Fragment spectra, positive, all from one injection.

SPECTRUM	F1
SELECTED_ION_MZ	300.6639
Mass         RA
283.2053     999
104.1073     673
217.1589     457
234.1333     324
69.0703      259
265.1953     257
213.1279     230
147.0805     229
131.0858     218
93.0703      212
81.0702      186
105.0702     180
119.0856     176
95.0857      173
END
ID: Fragments with one fitting formula: 95.0857 C7H11+, 93.0703 C7H9+, 81.0702 C6H9+, 69.0703 C5H9+. Observed at 21.2 min.

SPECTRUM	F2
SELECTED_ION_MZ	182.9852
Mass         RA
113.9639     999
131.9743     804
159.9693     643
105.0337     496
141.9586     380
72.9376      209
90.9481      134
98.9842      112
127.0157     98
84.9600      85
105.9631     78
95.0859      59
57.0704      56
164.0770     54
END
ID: Likely inorganic or metal-containing ion. (p = 0.80). Observed at 21.2 min.

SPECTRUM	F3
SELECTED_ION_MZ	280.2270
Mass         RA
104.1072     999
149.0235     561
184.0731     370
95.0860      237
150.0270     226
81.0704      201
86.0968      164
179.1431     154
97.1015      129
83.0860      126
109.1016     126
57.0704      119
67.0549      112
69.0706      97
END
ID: Fragments with one fitting formula: 109.1016 C8H13+, 104.1072 C5H14NO+, 97.1015 C7H13+, 95.0860 C7H11+, 86.0968 C5H12N+, 83.0860 C6H11+, 81.0704 C6H9+, 69.0706 C5H9+, 67.0549 C5H7+, 57.0704 C4H9+. Observed at 21.2 min.

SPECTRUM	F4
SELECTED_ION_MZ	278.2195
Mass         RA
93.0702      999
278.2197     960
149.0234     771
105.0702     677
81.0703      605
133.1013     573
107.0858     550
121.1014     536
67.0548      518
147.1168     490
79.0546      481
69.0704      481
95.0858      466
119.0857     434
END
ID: Best ion formula, uncertain: C18H29O2+. The selected precursor is its M+1 isotope peak. (p = 0.89). Observed at 21.2 min.

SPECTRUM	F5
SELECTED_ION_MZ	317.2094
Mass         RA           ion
317.2103     999          C18H30NaO3+ (precursor)
299.1986     600          C18H28NaO2+ loss of H2O
69.0705      221          C5H9+
159.0806     168          C11H11O+ loss of C7H19NaO2
145.0652     82           C10H9O+ loss of C8H21NaO2
300.2021     80
121.0650     77           C8H9O+ loss of C10H21NaO2
187.0762     76
93.0703      70           C7H9+
79.0547      70           C6H7+
217.1589     66           C15H21O+ loss of C3H9NaO2
205.0862     64
161.0964     63           C11H13O+ loss of C7H17NaO2
84.9603      61
END
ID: Best ion formula, uncertain: C18H30NaO3+. This ion alone may not settle the call. (p = 0.86). Observed at 21.2 min.

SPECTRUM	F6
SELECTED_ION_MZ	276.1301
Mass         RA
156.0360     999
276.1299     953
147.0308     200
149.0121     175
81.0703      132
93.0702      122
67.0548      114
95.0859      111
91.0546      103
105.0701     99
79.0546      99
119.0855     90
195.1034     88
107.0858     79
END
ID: Fragments with one fitting formula: 119.0855 C9H11+, 105.0701 C8H9+, 67.0548 C5H7+. Observed at 21.2 min.

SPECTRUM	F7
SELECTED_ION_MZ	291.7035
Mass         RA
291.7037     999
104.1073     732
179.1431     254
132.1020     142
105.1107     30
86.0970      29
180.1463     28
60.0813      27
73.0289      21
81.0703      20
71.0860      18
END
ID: No annotation. Observed at 21.2 min.

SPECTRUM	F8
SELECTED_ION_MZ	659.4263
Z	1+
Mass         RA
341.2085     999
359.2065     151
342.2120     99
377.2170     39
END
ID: Candidate ion formulas, none certain: C37H59N2O8+ (score 0.37, explains 100%). Observed at 21.3 min.

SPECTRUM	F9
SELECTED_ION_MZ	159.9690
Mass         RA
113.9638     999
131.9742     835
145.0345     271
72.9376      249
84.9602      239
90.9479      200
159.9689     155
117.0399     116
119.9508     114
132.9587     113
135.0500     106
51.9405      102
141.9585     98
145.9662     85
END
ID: Likely inorganic or metal-containing ion. (p = 0.80). Observed at 21.3 min.

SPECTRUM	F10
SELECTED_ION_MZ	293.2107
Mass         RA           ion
229.1951     999          C17H25+ loss of CH2O2 + H2O
104.1071     608
145.1011     533          C11H13+ loss of C7H16O3
293.2110     512          C18H29O3+ (precursor)
93.0702      509          C7H9+
67.0547      481          C5H7+
131.0854     467          C10H11+ loss of C8H18O3
149.0233     358
159.1167     353          C12H15+ loss of C6H14O3
275.2003     349          C18H27O2+ loss of H2O
149.1326     318          C11H17+ loss of C7H12O3
81.0701      300          C6H9+
257.1898     257          C18H25O+ loss of 2 H2O
117.0700     252          C9H9+ loss of C9H20O3
END
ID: A weak lead: FA 18:4;O, C18H28O3, [M+H]+. (p = 0.62). Observed at 21.3 min.

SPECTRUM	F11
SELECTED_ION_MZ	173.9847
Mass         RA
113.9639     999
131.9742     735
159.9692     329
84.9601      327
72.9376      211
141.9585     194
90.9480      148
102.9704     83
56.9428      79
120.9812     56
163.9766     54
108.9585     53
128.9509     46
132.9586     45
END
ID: Likely inorganic or metal-containing ion. (p = 0.80). Observed at 21.3 min.

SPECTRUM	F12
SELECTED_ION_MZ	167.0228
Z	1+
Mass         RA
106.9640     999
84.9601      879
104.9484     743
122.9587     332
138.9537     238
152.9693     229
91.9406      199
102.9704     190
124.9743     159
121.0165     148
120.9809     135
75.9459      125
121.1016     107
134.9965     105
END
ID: Likely inorganic or metal-containing ion. (p = 0.80). Observed at 21.4 min.

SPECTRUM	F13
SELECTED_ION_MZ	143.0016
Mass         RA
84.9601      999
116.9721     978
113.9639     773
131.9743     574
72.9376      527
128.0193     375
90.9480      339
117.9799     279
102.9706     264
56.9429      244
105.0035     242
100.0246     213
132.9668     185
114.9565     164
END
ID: Likely inorganic or metal-containing ion. (p = 0.80). Observed at 21.4 min.

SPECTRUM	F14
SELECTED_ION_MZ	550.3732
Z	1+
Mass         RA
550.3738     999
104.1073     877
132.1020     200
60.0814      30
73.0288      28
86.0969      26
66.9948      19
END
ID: Candidate ion formulas, none certain: C31H52NO7+ (score 0.84, explains 81%). Top candidate: [M+H]+ of C31H51NO7. If C31H52NO7+: main product ions: 132.1020 C6H14NO2+, 104.1073 C5H14NO+. Observed at 21.4 min.

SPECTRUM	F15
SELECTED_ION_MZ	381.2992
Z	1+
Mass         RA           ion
331.2632     999          C22H35O2+ loss of CH6O2
363.2894     307          C23H39O3+ loss of H2O
303.2683     197          C21H35O+ loss of C2H6O3
332.2661     133
349.2724     80
348.2610     53
364.2924     39
179.1427     29
191.1429     27
304.2707     24
161.1318     24
95.0864      21
END
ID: Ion C23H41O4+, likely [M+H]+ of C23H40O4; structure open. (p = 0.85). Observed at 21.5 min.

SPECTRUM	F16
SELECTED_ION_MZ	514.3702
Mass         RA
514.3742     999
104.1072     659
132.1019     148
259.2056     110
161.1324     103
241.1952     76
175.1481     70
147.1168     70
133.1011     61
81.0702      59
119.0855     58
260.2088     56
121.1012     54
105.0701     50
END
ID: Fragments with one fitting formula: 161.1324 C12H17+, 147.1168 C11H15+, 133.1011 C10H13+, 132.1019 C6H14NO2+, 121.1012 C9H13+, 119.0855 C9H11+, 105.0701 C8H9+, 104.1072 C5H14NO+, 81.0702 C6H9+. Observed at 21.5 min.

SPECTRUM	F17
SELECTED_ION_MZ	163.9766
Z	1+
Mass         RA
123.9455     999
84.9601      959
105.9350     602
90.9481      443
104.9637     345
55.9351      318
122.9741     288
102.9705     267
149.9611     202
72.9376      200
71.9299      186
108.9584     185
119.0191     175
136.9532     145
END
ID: Likely inorganic or metal-containing ion. (p = 0.80). Observed at 21.5 min.

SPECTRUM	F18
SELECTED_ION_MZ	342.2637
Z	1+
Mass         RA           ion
215.1795     999          C16H23+ loss of C3H13NO4
233.1898     763          C16H25O+ loss of C3H11NO3
135.1168     733          C10H15+
149.1327     485          C11H17+ loss of C8H19NO4
121.1012     406          C9H13+
81.0702      383          C6H9+
159.1172     334          C12H15+ loss of C7H21NO4
107.0856     283          C8H11+
93.0703      282          C7H9+
95.0858      271          C7H11+
67.0547      265          C5H7+
123.1168     259          C9H15+
147.1169     221          C11H15+ loss of C8H21NO4
85.0652      205          C5H9O+
END
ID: A weak lead: MG 16:3, C19H32O4, [M+NH4]+. (p = 0.83). Observed at 21.5 min.

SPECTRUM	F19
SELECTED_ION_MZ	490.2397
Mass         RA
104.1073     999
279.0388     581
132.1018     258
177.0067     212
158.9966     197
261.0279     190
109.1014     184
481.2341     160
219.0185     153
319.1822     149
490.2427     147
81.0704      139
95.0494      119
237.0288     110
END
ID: Fragments with one fitting formula: 109.1014 C8H13+, 104.1073 C5H14NO+, 95.0494 C6H7O+, 81.0704 C6H9+. Observed at 21.5 min.

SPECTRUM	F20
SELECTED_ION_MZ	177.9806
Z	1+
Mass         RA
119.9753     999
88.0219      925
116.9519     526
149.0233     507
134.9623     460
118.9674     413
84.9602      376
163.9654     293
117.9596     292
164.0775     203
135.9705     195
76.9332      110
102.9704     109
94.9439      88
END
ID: Likely inorganic or metal-containing ion. (p = 0.80). Observed at 21.5 min.

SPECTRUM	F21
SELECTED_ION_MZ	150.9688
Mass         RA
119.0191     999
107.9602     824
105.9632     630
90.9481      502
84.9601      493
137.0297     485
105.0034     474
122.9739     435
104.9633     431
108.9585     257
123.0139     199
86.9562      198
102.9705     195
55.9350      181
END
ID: Neutral losses: CO to 122.9739, C2H2O to 108.9585, CH2O2 to 104.9633, C2H4O2 to 90.9481. Observed at 21.5 min.

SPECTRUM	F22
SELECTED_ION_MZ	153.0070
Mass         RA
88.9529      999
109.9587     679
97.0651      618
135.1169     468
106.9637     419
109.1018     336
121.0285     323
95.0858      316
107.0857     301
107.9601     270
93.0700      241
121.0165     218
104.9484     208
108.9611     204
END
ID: Unknown. Observed at 21.5 min.

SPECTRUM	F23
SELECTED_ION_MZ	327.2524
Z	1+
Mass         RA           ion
217.1948     999          C16H25+ loss of C3H10O4
81.0702      671          C6H9+
235.2050     635
95.0857      630          C7H11+
135.1167     506          C10H15+ loss of C9H20O4
161.1325     479          C12H17+ loss of C7H18O4
121.1012     398          C9H13+
119.0857     377          C9H11+
133.1010     348          C10H13+ loss of C9H22O4
175.1476     330          C13H19+ loss of C6H16O4
67.0548      309          C5H7+
163.1489     300          C12H19+ loss of C7H16O4
137.1324     272          C10H17+ loss of C9H18O4
109.1014     264          C8H13+
END
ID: A weak lead: MG 16:2, C19H34O4, [M+H]+. (p = 0.66). Observed at 21.6 min.

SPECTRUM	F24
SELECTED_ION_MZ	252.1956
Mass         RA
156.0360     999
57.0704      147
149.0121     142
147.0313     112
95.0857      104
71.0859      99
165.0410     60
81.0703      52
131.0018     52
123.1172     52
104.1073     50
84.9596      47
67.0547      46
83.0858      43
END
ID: Best ion formula, uncertain: C15H26NO2+. A better scan would help confirm this. Much of the strong signal is not assigned to this ion. Observed at 21.6 min.

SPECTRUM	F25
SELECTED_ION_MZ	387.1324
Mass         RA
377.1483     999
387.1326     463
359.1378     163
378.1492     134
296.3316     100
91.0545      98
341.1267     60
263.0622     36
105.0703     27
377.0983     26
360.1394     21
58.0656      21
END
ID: Neutral losses: CO to 359.1378. Fragments with one fitting formula: 91.0545 C7H7+. Observed at 21.7 min.

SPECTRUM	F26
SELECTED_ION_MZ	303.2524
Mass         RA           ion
95.0858      999          C7H11+
285.2444     925
57.0705      921          C4H9+
71.0860      854          C5H11+
81.0702      758          C6H9+
211.2056     627          C14H27O+ loss of C3H8O3
85.1015      581          C6H13+
69.0704      509          C5H9+
105.0701     496          C8H9+ loss of C9H26O4
109.1014     467          C8H13+ loss of C9H22O4
67.0547      457          C5H7+
91.0545      406          C7H7+
131.0854     395          C10H11+ loss of C7H24O4
119.0857     335          C9H11+ loss of C8H24O4
END
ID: Ion C17H35O4+, likely [M+H]+ of C17H34O4; structure open. Likely class: Glycerolipids. (p = 0.97). Observed at 21.8 min.

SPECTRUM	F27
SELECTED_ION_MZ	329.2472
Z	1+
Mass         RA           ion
329.2469     999          C22H33O2+ (precursor)
117.0700     256          C9H9+
159.1167     173          C12H15+ loss of C10H18O2
131.0854     169          C10H11+ loss of C12H22O2
145.1010     139          C11H13+ loss of C11H20O2
95.0858      138          C7H11+
121.1013     131          C9H13+
81.0702      124          C6H9+
187.1478     120          C14H19+ loss of C8H14O2
91.0545      112          C7H7+
119.0855     92           C9H11+
105.0701     85           C8H9+
93.0701      82           C7H9+
65.9735      80
END
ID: Probably FA 22:5;O, C22H34O3, as [M+H-H2O]+. (p = 0.82). Observed at 21.8 min.

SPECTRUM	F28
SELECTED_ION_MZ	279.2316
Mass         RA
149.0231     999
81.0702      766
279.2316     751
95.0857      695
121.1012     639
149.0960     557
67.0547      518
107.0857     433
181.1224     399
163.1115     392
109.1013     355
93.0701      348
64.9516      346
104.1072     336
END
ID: Fragments with one fitting formula: 121.1012 C9H13+, 109.1013 C8H13+, 107.0857 C8H11+, 95.0857 C7H11+, 93.0701 C7H9+, 81.0702 C6H9+, 67.0547 C5H7+. Observed at 21.8 min.

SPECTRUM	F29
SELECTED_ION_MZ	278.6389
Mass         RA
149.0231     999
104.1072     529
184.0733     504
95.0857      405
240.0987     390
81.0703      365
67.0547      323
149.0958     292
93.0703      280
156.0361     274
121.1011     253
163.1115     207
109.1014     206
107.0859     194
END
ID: Fragments with one fitting formula: 67.0547 C5H7+. Observed at 21.8 min.

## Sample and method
Organism or sample type: Pavona decussata
MS platform: ThermoTM Q-ExactiveTM mass spectrometer
Preparation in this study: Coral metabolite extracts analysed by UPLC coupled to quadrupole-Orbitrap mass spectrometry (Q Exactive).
Material: coral
Data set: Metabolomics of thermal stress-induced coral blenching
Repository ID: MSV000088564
